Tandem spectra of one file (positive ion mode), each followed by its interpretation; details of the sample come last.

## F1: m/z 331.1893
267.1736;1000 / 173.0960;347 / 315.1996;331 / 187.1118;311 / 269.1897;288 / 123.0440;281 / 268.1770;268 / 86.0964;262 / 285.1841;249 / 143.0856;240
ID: Neutral losses: CH2O2 to 285.1841, CH2O2 + H2O to 267.1736. By mass alone: 143.0856 C11H11+, 86.0964 C5H12N+. Commonly read as 86.0964 (leucine or isoleucine immonium), though other structures fit. Retention time: 2.8 min.

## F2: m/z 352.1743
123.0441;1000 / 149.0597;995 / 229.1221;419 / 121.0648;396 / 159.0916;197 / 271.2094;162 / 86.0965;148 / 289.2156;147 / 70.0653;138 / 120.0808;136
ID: Fragment formulas: 149.0597 C9H9O2+, 123.0441 C7H7O2+. Tentative composition C18H26NO6+. Confidence 0.55. Retention time: 2.8 min.

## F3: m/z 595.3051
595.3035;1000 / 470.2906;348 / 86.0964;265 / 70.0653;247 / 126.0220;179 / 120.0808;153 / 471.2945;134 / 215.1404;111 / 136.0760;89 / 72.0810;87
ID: By mass alone: 120.0808 C8H10N+, 86.0964 C5H12N+, 70.0653 C4H8N+. Commonly read as 120.0808 (phenylalanine immonium), 86.0964 (leucine or isoleucine immonium), 70.0653 (proline immonium), though other structures fit. Retention time: 2.8 min.

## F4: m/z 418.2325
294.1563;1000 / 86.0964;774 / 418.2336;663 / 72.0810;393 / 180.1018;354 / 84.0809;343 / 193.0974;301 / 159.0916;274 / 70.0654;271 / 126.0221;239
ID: By mass alone: 86.0964 C5H12N+, 84.0809 C5H10N+, 72.0810 C4H10N+. Commonly read as 86.0964 (leucine or isoleucine immonium), 84.0809 (lysine or pipecolate immonium), though other structures fit. Candidate ion formulas, none certain: C22H32N3O5+ 0.22. Retention time: 2.8 min.

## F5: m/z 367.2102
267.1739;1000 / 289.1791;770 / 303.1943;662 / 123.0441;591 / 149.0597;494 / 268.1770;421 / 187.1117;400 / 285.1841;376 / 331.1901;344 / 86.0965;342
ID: Neutral losses: 2 H2O to 331.1901, CH2O2 + H2O to 303.1943. By mass alone: 86.0965 C5H12N+. Commonly read as 86.0965 (leucine or isoleucine immonium), though other structures fit. Retention time: 2.8 min.

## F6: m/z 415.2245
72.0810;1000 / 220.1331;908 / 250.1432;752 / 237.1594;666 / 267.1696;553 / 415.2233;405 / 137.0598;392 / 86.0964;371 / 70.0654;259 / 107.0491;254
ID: Likely formula C23H30N2O5 ([M+H]+, ion C23H31N2O5+). A better scan would help confirm this. Confidence 0.72. Retention time: 2.8 min.
Structure candidates for C23H30N2O5 [M+H]+, most likely first: COc1cc(CCC(=O)NCCCCNC(=O)CCc2ccc(O)cc2)ccc1O (in silico) (0.15) | something else (0.85)

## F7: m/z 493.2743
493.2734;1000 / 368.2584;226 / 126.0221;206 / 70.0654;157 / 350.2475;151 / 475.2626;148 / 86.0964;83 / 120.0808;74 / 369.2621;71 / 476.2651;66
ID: Neutral losses: H2O to 475.2626. By mass alone: 120.0808 C8H10N+, 86.0964 C5H12N+, 70.0654 C4H8N+. Commonly read as 120.0808 (phenylalanine immonium), 86.0964 (leucine or isoleucine immonium), 70.0654 (proline immonium), though other structures fit. Candidate ion formulas, none certain: C26H41N2O5S+ 0.28. Retention time: 2.9 min.

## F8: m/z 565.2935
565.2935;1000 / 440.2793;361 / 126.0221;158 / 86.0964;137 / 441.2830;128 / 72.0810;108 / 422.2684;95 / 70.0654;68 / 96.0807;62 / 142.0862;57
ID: By mass alone: 86.0964 C5H12N+, 72.0810 C4H10N+, 70.0654 C4H8N+. Commonly read as 86.0964 (leucine or isoleucine immonium), 70.0654 (proline immonium), though other structures fit. Candidate ion formulas, none certain: C29H45N2O7S+ 0.26. Retention time: 2.9 min.

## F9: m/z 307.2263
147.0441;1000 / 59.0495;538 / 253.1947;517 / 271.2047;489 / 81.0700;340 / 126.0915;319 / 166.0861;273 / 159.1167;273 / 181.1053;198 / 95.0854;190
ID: Neutral losses: 2 H2O to 271.2047, 3 H2O to 253.1947. By mass alone: 159.1167 C12H15+, 81.0700 C6H9+, 59.0495 C3H7O+. Retention time: 2.9 min.

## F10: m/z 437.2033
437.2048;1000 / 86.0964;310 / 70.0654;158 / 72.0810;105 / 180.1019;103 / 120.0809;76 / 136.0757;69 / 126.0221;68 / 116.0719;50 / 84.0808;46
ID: Tentative composition C23H30N2NaO5+. This ion alone may not settle the call. Confidence 0.72. Retention time: 2.9 min.

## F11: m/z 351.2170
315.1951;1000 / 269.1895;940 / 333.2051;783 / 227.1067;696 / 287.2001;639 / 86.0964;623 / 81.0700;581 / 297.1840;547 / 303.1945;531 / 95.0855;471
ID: Neutral losses: 2 H2O to 315.1951, CH2O2 + H2O to 287.2001. By mass alone: 95.0855 C7H11+, 86.0964 C5H12N+, 81.0700 C6H9+. Commonly read as 86.0964 (leucine or isoleucine immonium), though other structures fit. Retention time: 2.9 min.

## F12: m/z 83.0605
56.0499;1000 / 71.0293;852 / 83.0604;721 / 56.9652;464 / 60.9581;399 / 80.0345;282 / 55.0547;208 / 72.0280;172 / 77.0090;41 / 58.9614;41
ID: Neutral losses: HCN to 56.0499. The ion is C4H7N2+. A better scan would help confirm this. Some main peaks are unassigned, so the spectrum may be mixed. Retention time: 2.9 min.

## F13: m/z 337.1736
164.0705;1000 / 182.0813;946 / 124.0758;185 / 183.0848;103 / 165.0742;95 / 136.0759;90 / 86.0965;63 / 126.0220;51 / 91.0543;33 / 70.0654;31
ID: Likely formula C17H24N2O5 ([M+H]+, ion C17H25N2O5+). A better scan would help confirm this. Confidence 0.70. Retention time: 2.9 min.

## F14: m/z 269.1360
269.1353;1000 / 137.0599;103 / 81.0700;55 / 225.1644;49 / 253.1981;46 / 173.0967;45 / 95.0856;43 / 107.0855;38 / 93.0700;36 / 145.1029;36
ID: By mass alone: 107.0855 C8H11+, 95.0856 C7H11+, 81.0700 C6H9+. Retention time: 2.9 min.

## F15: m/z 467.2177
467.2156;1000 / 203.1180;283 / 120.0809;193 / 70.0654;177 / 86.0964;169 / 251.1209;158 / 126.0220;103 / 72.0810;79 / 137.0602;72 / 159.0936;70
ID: By mass alone: 120.0809 C8H10N+, 86.0964 C5H12N+, 70.0654 C4H8N+. Commonly read as 120.0809 (phenylalanine immonium), 86.0964 (leucine or isoleucine immonium), 70.0654 (proline immonium), though other structures fit. Retention time: 2.9 min.

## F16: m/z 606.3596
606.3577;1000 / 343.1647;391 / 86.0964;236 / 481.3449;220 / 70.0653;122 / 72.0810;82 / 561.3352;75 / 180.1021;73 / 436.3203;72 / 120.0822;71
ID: By mass alone: 86.0964 C5H12N+, 72.0810 C4H10N+, 70.0653 C4H8N+. Commonly read as 70.0653 (proline immonium), though other structures fit. Retention time: 2.9 min.

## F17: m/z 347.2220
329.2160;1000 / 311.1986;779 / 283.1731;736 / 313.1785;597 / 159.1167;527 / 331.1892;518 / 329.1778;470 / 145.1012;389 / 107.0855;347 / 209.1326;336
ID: Assigned ions: 331.1892 C20H27O4+, 313.1785 C20H25O3+, 311.1986 C21H27O2+, 159.1167 C12H15+, 145.1012 C11H13+, 107.0855 C8H11+. Likely formula C21H30O4 ([M+H]+, ion C21H31O4+). Confidence 0.82. Retention time: 2.9 min.

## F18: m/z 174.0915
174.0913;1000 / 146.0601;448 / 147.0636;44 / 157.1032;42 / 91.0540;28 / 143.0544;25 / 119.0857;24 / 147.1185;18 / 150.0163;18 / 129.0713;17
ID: Neutral losses: C2H4 to 146.0601. Main product ions: 146.0601 C9H8NO+, 119.0857 C9H11+, 91.0540 C7H7+. Likely formula C11H11NO ([M+H]+, ion C11H12NO+). Confidence 0.86. Retention time: 2.9 min.

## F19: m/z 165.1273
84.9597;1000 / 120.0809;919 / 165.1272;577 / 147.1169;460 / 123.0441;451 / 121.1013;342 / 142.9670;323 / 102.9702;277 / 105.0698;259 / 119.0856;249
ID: Neutral losses: H2O to 147.1169, C2H6O to 119.0856. By mass alone: 147.1169 C11H15+, 121.1013 C9H13+, 120.0809 C8H10N+. Commonly read as 120.0809 (phenylalanine immonium), though other structures fit. Retention time: 2.9 min.

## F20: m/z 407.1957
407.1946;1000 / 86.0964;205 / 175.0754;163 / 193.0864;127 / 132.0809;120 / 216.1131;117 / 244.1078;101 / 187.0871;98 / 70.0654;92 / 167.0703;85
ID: Likely formula C22H28N2O4 ([M+Na]+, ion C22H28N2NaO4+). This ion alone may not settle the call. Confidence 0.83. Retention time: 2.9 min.

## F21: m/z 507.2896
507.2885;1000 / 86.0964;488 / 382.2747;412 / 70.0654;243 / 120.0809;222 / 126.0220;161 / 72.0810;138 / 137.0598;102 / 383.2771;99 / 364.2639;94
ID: By mass alone: 120.0809 C8H10N+, 86.0964 C5H12N+, 70.0654 C4H8N+. Commonly read as 120.0809 (phenylalanine immonium), 86.0964 (leucine or isoleucine immonium), 70.0654 (proline immonium), though other structures fit. Retention time: 2.9 min.

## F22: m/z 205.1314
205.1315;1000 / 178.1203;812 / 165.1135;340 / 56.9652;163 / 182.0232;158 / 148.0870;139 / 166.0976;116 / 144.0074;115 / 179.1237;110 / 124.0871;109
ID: Neutral losses: HCN to 178.1203. Tentative composition C10H18N2NaO+. A better scan would help confirm this. Confidence 0.83. Retention time: 2.9 min.

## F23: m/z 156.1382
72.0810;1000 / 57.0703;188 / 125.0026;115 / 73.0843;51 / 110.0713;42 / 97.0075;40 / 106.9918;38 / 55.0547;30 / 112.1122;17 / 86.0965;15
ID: Fragment formulas: 72.0810 C4H10N+, 57.0703 C4H9+. Likely formula C9H17NO ([M+H]+, ion C9H18NO+). Confidence 0.80. Retention time: 2.9 min.

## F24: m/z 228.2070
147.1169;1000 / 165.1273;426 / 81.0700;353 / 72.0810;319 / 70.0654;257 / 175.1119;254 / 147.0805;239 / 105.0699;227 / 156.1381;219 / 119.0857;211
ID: Tentative composition C12H26N3O+. The call may need more than this one scan. Retention time: 3.0 min.

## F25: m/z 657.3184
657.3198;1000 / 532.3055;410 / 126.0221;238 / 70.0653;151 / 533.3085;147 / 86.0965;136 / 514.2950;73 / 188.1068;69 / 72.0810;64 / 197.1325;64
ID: By mass alone: 86.0965 C5H12N+, 72.0810 C4H10N+, 70.0653 C4H8N+. Commonly read as 86.0965 (leucine or isoleucine immonium), 70.0653 (proline immonium), though other structures fit. Retention time: 3.0 min.

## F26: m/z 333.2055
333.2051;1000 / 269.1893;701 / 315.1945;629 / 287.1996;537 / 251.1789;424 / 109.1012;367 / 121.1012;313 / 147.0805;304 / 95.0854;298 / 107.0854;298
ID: Neutral losses: H2O to 315.1945, CH2O2 to 287.1996, CH2O2 + H2O to 269.1893. By mass alone: 121.1012 C9H13+, 109.1012 C8H13+, 95.0854 C7H11+. Retention time: 3.0 min.

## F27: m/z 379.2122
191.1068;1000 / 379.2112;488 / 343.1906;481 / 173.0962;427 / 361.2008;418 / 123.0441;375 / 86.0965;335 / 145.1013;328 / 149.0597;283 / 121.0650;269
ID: Neutral losses: H2O to 361.2008, 2 H2O to 343.1906. Candidate ion formulas, none certain: C22H27N4O2+ 0.69. Top candidate: [M+H]+ of C22H26N4O2. Under C22H27N4O2+: fragments: 343.1906 C22H23N4+, 191.1068 C12H15O2+, 173.0962 C12H13O+. Retention time: 3.0 min.

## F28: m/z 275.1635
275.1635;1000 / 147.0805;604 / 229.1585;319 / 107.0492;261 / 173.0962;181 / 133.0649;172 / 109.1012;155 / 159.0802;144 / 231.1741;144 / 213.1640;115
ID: Neutral losses: CO2 to 231.1741, CH2O2 to 229.1585. Main product ions: 229.1585 C16H21O+, 173.0962 C12H13O+, 147.0805 C10H11O+, 107.0492 C7H7O+. Tentatively Podocarpic acid, CC1(C(=O)O)CCCC2(C)c3cc(O)ccc3CCC12 (C17H22O3, [M+H]+). Confidence 0.54. Retention time: 3.0 min.
Structure candidates for C17H22O3 [M+H]+, most likely first: Podocarpic acid, CC1(C(=O)O)CCCC2(C)c3cc(O)ccc3CCC12 (0.54) | 13-Hydroxy-8,11,13-podocarpatrien-18-oic acid, CC1(C(=O)O)CCCC2(C)c3ccc(O)cc3CCC12 (0.16) | something else (0.30)

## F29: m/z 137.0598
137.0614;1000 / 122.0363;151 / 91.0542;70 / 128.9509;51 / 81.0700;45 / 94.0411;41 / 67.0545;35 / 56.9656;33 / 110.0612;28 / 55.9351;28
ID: Neutral losses: CH2O2 to 91.0542. By mass alone: 91.0542 C7H7+, 81.0700 C6H9+, 67.0545 C5H7+. Commonly read as 91.0542 (benzyl or tropylium), though other structures fit. Retention time: 3.0 min.

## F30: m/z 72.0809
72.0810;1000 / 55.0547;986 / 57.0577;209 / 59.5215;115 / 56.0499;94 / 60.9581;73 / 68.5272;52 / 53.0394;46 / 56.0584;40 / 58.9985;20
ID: Neutral losses: NH3 to 55.0547. Fragments: 56.0499 C3H6N+, 55.0547 C4H7+. Tentative composition C4H10N+. Confidence 0.87. Retention time: 3.0 min.

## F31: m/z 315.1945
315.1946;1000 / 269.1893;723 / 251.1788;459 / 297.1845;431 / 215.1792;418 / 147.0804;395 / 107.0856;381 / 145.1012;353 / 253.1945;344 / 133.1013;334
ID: Neutral losses: H2O to 297.1845, CH2O2 to 269.1893, CH2O2 + H2O to 251.1788. By mass alone: 145.1012 C11H13+, 133.1013 C10H13+, 107.0856 C8H11+. Retention time: 3.0 min.

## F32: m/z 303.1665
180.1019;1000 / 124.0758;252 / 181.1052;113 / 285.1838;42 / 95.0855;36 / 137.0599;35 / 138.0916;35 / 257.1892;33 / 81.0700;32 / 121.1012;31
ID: Tentative composition C12H23N4O5+. May be an in-source fragment. Confidence 0.85. Retention time: 3.0 min.

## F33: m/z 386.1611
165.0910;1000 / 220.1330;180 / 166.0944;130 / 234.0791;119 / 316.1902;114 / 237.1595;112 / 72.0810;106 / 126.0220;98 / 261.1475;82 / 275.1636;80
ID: Peaks explained: 234.0791 C9H16NO4S+, 220.1330 C13H18NO2+, 165.0910 C10H13O2+, 72.0810 C4H10N+. Tentatively alpha-CEHC taurine, Cc1c(C)c2c(c(C)c1O)CCC(C)(CCC(=O)NCCS(=O)(=O)O)O2 (C18H27NO6S, [M+H]+). Confidence 0.62. Retention time: 3.0 min.
Structure candidates for C18H27NO6S [M+H]+, most likely first: alpha-CEHC taurine, Cc1c(C)c2c(c(C)c1O)CCC(C)(CCC(=O)NCCS(=O)(=O)O)O2 (0.62) | something else (0.38)

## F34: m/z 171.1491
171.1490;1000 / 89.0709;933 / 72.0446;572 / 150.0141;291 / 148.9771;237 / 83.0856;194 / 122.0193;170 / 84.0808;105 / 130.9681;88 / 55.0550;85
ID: Fragments: 89.0709 C3H9N2O+, 72.0446 C3H6NO+. Tentatively 3-Cyclohexyl-1,1-dimethylurea, CN(C)C(=O)NC1CCCCC1 (C9H18N2O, [M+H]+). Confidence 0.62. Retention time: 3.0 min.
Structure candidates for C9H18N2O [M+H]+, most likely first: 3-Cyclohexyl-1,1-dimethylurea, CN(C)C(=O)NC1CCCCC1 (0.62) | something else (0.38)

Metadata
Sample origin: Mus musculus
Instrument: Q-Exactive
Preparation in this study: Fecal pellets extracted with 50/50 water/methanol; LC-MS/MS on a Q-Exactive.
Cage: 5
Material: feces
Setting: In chamber
Dose: 6 weeks
Time: collection 9
Treatment: intermittent hypoxia (IHH)
Genotype: LDLR knockout
Extract: 50/50 water/methanol
Medium: high-fat diet
Latitude and longitude as deposited: 32.84 N, 117.26 W
Study: Mouse Fecal Metabolites
Accession: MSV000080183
